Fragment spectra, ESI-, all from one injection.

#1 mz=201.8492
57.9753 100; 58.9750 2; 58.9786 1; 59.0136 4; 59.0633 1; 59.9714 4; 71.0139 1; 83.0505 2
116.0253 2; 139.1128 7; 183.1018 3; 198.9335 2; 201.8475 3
Reads as inorganic or metal-containing ion. Eluted at 11.1 min. Collision energy 40.

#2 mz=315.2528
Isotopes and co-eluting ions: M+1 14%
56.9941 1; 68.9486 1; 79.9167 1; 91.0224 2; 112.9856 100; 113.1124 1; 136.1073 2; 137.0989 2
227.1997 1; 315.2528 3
Ion formula probably C18H35O4-. Some main peaks are unassigned, so the spectrum may be mixed. Eluted at 11.1 min. Collision energy 40.

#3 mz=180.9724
68.9955 60 [CF3-]; 86.9865 13 [CHFNaO2- (C2F2O2 lost)]; 112.9856 100 [C2F3O2- (CHNaO2 lost)]; 178.8415 16
Likely Trifluoroacetic acid, O=C(O)C(F)(F)F (C2HF3O2, [M-H+HCOONa]-). Likely class: Carboxylic acids and derivatives. This ion alone may not settle the call. The spectrum may be mixed. Eluted at 11.2 min. Collision energy 40.

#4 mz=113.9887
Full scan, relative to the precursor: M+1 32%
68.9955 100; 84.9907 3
Likely Trifluoroacetic acid, O=C(O)C(F)(F)F (C2HF3O2, [M-H]-). What was isolated is the M+1 isotope of that ion. Eluted at 11.2 min. Collision energy 40.

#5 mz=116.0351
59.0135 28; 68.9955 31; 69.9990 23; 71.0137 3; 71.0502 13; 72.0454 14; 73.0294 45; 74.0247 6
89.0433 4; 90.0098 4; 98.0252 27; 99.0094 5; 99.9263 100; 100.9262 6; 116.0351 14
Ion C4H6NO3-, likely [M-H]- of C4H7NO3; structure open. The spectrum may be mixed. Eluted at 11.2 min. Collision energy 40.

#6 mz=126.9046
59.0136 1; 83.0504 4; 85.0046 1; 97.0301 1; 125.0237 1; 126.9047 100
No confident formula. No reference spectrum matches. Eluted at 11.2 min. Collision energy 40.

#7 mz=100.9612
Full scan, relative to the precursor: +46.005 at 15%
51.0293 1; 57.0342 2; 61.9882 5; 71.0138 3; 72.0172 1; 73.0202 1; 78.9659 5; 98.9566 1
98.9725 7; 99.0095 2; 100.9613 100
No confident formula. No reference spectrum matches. Eluted at 11.2 min. Collision energy 40.

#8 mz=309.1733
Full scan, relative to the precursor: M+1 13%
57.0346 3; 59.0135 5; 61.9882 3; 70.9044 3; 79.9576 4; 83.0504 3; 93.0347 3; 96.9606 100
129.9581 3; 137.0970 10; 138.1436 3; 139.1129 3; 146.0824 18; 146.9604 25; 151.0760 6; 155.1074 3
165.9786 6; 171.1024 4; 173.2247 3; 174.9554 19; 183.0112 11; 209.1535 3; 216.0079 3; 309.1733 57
No confident formula. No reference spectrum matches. Eluted at 11.2 min. Collision energy 40.

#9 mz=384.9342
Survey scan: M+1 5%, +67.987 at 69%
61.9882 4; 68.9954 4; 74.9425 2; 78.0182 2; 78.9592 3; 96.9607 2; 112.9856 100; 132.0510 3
Reads as inorganic or metal-containing ion. Eluted at 11.2 min. Collision energy 40.

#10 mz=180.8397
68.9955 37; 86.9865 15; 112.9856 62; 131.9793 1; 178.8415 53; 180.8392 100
Reads as inorganic or metal-containing ion. Eluted at 11.2 min. Collision energy 40.

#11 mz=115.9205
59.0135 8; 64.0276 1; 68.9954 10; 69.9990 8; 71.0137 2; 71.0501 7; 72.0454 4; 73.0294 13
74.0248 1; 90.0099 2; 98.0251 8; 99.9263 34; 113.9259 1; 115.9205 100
No confident formula. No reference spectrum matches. Eluted at 11.2 min. Collision energy 40.

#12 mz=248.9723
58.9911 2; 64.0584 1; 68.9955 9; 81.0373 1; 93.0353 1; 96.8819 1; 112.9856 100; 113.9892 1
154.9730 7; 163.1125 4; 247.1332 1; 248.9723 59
Reads as inorganic or metal-containing ion. A better scan would help confirm this. The spectrum may be mixed. Eluted at 11.2 min. Collision energy 40.

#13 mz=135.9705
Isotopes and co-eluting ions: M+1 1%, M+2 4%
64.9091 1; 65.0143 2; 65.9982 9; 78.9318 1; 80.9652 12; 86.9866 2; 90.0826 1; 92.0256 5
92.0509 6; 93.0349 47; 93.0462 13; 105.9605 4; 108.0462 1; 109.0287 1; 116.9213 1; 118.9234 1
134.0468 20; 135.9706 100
Ion C2H2NO4S-, likely [M-H]- of C2H3NO4S; structure open. Eluted at 11.2 min. Collision energy 40.

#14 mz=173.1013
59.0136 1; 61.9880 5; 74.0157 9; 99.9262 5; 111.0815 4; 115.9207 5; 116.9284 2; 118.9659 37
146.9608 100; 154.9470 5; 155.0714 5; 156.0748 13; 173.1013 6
Reads as inorganic or metal-containing ion. Eluted at 11.2 min. Collision energy 40.

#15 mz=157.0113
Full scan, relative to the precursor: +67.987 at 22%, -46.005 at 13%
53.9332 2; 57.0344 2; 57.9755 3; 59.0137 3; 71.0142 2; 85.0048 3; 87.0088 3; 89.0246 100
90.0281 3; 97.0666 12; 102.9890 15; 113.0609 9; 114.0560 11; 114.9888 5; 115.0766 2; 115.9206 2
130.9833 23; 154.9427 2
No confident formula. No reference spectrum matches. Eluted at 11.2 min. Collision energy 40.

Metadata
Organism: Caenorhabditis elegans
Sample metadata: fraction: 4-4.5 min; treatment: heat shock; method: negative mode; fractionation: fraction 4-4.5 min
Title: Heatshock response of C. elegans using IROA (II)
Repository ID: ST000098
